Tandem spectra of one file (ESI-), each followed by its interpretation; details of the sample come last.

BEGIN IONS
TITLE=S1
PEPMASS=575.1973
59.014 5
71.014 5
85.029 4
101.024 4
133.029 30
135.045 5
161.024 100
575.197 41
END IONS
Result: Ranked ion formulas (unconfirmed): C25H35O15-, score 0.71. Under C25H35O15-: peaks explained: 161.024 C9H5O3-, 135.045 C8H7O2-, 133.029 C8H5O2-, 101.024 C4H5O3-, 71.014 C3H3O2-, 59.014 C2H3O2-. Energy setting: 27.5.

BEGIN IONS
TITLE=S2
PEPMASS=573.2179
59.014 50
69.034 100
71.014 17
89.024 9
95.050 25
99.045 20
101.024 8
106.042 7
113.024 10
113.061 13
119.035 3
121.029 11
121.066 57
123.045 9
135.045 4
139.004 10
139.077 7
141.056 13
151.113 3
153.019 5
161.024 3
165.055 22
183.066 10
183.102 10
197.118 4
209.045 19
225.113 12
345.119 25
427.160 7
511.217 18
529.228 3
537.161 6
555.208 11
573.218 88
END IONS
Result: Losses from the precursor: H2O to 555.208. Low-mass fragments fit 141.056 C7H9O3-, 123.045 C7H7O2-, 121.066 C8H9O-, 113.061 C6H9O2-, 113.024 C5H5O3-, 99.045 C5H7O2-, 95.050 C6H7O-, 89.024 C3H5O3-, 71.014 C3H3O2-, 69.034 C4H5O-, 59.014 C2H3O2-. Ranked ion formulas (unconfirmed): C31H33N4O5S-, score 0.28. Energy setting: 27.5.

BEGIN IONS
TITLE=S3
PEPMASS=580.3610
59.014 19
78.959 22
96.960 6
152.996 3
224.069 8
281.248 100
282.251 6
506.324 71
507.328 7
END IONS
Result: The ion is C28H55NO9P-. Energy setting: 27.5.

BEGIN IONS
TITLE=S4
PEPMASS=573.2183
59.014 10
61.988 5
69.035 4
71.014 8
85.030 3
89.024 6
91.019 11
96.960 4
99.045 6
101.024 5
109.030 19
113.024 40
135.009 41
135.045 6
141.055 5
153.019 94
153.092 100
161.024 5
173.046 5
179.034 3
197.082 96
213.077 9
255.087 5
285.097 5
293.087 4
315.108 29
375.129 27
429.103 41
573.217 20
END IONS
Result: Ion formula probably C26H37O14-. Estimated probability 0.63. Energy setting: 27.5.
Assigned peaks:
  59.014 C2H3O2-
  69.035 C4H5O-
  71.014 C3H3O2-
  89.024 C3H5O3-
  99.045 C5H7O2-
  101.024 C4H5O3-
  109.030 C6H5O2-
  113.024 C5H5O3-
  135.045 C8H7O2-
  141.055 C7H9O3-
  153.019 C7H5O4-
  153.092 C9H13O2-
  161.024 C9H5O3-
  173.046 C7H9O5-
  197.082 C10H13O4-
  213.077 C10H13O5-
  315.108 C14H19O8-
  573.217 C26H37O14- precursor

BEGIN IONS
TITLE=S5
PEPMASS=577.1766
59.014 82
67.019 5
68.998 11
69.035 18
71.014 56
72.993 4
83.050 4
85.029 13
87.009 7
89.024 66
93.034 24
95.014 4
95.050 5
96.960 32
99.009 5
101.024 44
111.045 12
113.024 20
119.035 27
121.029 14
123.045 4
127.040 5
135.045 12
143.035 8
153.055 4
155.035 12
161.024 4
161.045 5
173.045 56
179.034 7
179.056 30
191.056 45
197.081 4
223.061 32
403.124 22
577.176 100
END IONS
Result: Low-mass fragments fit 113.024 C5H5O3-, 111.045 C6H7O2-, 101.024 C4H5O3-, 99.009 C4H3O3-, 95.050 C6H7O-, 93.034 C6H5O-, 89.024 C3H5O3-, 87.009 C3H3O3-, 85.029 C4H5O2-, 71.014 C3H3O2-, 69.035 C4H5O-, 67.019 C4H3O-, 59.014 C2H3O2-. Energy setting: 27.5.

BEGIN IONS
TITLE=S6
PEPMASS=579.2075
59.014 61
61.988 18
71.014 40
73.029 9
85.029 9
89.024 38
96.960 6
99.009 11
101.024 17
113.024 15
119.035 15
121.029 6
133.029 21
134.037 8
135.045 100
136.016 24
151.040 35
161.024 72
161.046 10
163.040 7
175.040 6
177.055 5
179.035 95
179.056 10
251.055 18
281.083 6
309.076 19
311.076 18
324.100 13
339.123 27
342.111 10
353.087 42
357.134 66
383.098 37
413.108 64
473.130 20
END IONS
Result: Low-mass fragments fit 121.029 C7H5O2-, 113.024 C5H5O3-, 101.024 C4H5O3-, 99.009 C4H3O3-, 89.024 C3H5O3-, 85.029 C4H5O2-, 73.029 C3H5O2-, 71.014 C3H3O2-, 59.014 C2H3O2-. Energy setting: 27.5.

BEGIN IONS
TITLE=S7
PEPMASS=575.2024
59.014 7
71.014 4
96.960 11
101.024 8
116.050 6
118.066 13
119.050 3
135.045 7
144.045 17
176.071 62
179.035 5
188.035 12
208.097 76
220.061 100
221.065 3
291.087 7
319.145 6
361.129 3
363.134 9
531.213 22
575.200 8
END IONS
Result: Losses from the precursor: CO2 to 531.213. Low-mass fragments fit 144.045 C9H6NO-, 118.066 C8H8N-, 116.050 C8H6N-, 101.024 C4H5O3-, 59.014 C2H3O2-. Energy setting: 27.5.

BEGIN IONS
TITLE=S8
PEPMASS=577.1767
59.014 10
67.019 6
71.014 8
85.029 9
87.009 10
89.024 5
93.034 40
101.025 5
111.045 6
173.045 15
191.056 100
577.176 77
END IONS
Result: Low-mass fragments fit 111.045 C6H7O2-, 93.034 C6H5O-, 89.024 C3H5O3-, 87.009 C3H3O3-, 85.029 C4H5O2-, 71.014 C3H3O2-, 67.019 C4H3O-, 59.014 C2H3O2-. Energy setting: 27.5.

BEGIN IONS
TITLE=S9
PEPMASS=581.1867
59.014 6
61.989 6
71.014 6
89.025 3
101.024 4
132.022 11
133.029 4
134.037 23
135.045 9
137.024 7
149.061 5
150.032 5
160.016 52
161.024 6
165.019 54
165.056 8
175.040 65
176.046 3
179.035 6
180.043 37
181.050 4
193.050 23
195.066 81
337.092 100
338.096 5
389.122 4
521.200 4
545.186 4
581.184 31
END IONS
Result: The ion is C27H33O14-. Estimated probability 0.97. Energy setting: 27.5.
Assigned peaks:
  59.014 C2H3O2-
  71.014 C3H3O2-
  133.029 C8H5O2-
  134.037 C8H6O2-•
  135.045 C8H7O2-
  137.024 C7H5O3-
  149.061 C9H9O2-
  161.024 C9H5O3-
  165.019 C8H5O4-
  165.056 C9H9O3-
  175.040 C10H7O3-
  179.035 C9H7O4-
  180.043 C9H8O4-•
  193.050 C10H9O4-
  195.066 C10H11O4-
  581.184 C27H33O14- precursor

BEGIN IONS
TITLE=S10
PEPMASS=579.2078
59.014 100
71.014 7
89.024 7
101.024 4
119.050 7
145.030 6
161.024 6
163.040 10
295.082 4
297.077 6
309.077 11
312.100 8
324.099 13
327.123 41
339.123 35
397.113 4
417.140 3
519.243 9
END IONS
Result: Likely Dehydrodiconiferyl alcohol 4-O-beta-D-glucopyranoside, COc1cc(C2Oc3c(OC)cc(C=CCO)cc3C2CO)ccc1OC1OC(CO)C(O)C(O)C1O or a close isomer (C26H32O11, [M+CH3COO]-). Estimated probability 0.78. Energy setting: 27.5.
Candidates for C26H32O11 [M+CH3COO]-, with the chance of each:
  0.35 Dehydrodiconiferyl alcohol 4-O-beta-D-glucopyranoside, COc1cc(C2Oc3c(OC)cc(C=CCO)cc3C2CO)ccc1OC1OC(CO)C(O)C(O)C1O
  0.10 COc1cc(C2Oc3c(OC)cc(C=CCO)cc3C2COC2OC(CO)C(O)C(O)C2O)ccc1O
  0.10 COc1cc(C2Oc3c(OC)cc(C=CCOC4OC(CO)C(O)C(O)C4O)cc3C2CO)ccc1O
  0.04 COc1cc(C2Oc3c(OC)cc(C4(O)CC4)cc3C2CO)ccc1OC1OC(CO)C(O)C(O)C1O
  0.41 not listed
Assigned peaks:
  59.014 C2H3O2-
  71.014 C3H3O2-
  89.024 C3H5O3-
  101.024 C4H5O3-
  119.050 C8H7O-
  145.030 C9H5O2-
  161.024 C9H5O3-
  163.040 C9H7O3-
  295.082 C14H15O7-
  297.077 C17H13O5-
  309.077 C18H13O5-

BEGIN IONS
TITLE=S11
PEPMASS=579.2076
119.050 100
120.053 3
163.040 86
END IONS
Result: Ion formula probably C28H35O13-. Estimated probability 0.77. Energy setting: 27.5.
Assigned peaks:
  119.050 C8H7O-
  163.040 C9H7O3-

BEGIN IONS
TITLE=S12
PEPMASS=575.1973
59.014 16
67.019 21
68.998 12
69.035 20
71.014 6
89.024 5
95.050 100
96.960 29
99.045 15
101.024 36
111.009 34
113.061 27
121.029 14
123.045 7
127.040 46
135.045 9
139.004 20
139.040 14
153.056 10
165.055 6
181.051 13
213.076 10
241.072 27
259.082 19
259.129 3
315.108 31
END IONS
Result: Low-mass fragments fit 153.056 C8H9O3-, 139.040 C7H7O3-, 127.040 C6H7O3-, 123.045 C7H7O2-, 121.029 C7H5O2-, 113.061 C6H9O2-, 111.009 C5H3O3-, 101.024 C4H5O3-, 99.045 C5H7O2-, 95.050 C6H7O-, 71.014 C3H3O2-, 69.035 C4H5O-, 67.019 C4H3O-, 59.014 C2H3O2-. Ranked ion formulas (unconfirmed): C30H31N4O6S-, score 0.13. Energy setting: 27.5.

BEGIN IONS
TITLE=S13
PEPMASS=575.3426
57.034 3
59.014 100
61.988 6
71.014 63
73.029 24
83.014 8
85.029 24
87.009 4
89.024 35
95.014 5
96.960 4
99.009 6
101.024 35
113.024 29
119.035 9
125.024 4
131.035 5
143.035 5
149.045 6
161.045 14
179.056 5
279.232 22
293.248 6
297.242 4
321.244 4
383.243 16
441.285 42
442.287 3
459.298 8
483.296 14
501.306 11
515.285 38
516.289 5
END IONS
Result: Low-mass fragments fit 113.024 C5H5O3-, 101.024 C4H5O3-, 99.009 C4H3O3-, 89.024 C3H5O3-, 85.029 C4H5O2-, 83.014 C4H3O2-, 73.029 C3H5O2-, 71.014 C3H3O2-, 59.014 C2H3O2-. Energy setting: 27.5.

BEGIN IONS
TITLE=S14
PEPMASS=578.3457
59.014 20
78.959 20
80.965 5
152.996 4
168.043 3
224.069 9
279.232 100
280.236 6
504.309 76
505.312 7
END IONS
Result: Ion formula probably C28H53NO9P-. Energy setting: 27.5.

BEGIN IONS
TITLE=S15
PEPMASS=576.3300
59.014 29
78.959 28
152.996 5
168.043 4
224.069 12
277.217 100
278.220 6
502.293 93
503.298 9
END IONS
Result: Ion formula probably C28H51NO9P-. Energy setting: 27.5.

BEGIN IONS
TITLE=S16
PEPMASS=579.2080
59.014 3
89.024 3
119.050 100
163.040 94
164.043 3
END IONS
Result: Ion formula probably C28H35O13-. Estimated probability 0.77. Energy setting: 27.5.
Assigned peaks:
  119.050 C8H7O-
  163.040 C9H7O3-

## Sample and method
Study organism: Osmanthus fragrans
Mass spectrometer: Q Exactive
Study: Reference metabolome of Osmanthus fragrans, several tissues, redundant spectra removed
